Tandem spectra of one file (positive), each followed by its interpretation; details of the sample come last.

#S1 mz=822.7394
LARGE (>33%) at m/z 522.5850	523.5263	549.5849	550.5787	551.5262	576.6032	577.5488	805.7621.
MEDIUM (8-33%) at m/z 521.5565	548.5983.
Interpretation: Tentative composition C51H98NO6+. What was isolated is the M+2 isotope of that ion. Eluted at 69.7 min.

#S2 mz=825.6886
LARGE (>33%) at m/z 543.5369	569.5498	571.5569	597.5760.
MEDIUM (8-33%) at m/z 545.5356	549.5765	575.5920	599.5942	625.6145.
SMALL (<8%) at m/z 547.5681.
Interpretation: Tentative composition C51H94NaO6+. A better scan would help confirm this. Eluted at 69.8 min.

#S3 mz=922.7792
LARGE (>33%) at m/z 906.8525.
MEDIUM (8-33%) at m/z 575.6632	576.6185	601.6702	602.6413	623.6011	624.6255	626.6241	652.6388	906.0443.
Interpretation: Tentative composition C59H104NO6+. Eluted at 69.9 min.

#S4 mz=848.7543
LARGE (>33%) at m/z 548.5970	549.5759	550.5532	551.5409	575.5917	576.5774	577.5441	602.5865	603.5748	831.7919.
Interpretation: Tentative composition C53H100NO6+. What was isolated is the M+2 isotope of that ion. Eluted at 69.9 min.

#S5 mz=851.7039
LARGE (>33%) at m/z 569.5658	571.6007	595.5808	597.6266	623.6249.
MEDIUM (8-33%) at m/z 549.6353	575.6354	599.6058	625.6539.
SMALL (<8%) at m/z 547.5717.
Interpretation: Ion C53H96NaO6+, likely [M+Na]+ of C53H96O6; structure open. Likely class: Glycerolipids. A better scan would help confirm this. (p = 0.80). Eluted at 70.0 min.

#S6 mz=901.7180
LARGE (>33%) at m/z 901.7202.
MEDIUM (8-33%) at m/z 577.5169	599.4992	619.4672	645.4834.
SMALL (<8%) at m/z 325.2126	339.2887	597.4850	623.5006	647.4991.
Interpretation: Tentative composition C57H98NaO6+. Eluted at 70.0 min.

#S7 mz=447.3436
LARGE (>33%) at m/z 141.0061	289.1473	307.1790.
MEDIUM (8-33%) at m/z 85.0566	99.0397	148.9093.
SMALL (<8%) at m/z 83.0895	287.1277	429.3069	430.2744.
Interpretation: Tentative composition C28H47O4+. A better scan would help confirm this. Some main peaks are unassigned, so the spectrum may be mixed. Eluted at 70.1 min.

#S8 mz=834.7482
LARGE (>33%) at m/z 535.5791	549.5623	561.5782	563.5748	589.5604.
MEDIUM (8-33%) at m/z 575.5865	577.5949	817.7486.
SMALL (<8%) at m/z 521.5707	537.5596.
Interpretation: Composition C52H100NO6+; not identified further. A better scan would help confirm this. Eluted at 70.1 min.

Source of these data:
Species: Homo sapiens
Instrument: LTQ Orbitrap Velos
Preparation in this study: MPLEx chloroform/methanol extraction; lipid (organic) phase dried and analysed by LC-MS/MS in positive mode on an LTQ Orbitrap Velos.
Sample: method: lipidomics, positive mode; time: 24 hours; treatment: MERS-CoV delta16 mutant infection; material: Calu-3 2B4 cells
Title: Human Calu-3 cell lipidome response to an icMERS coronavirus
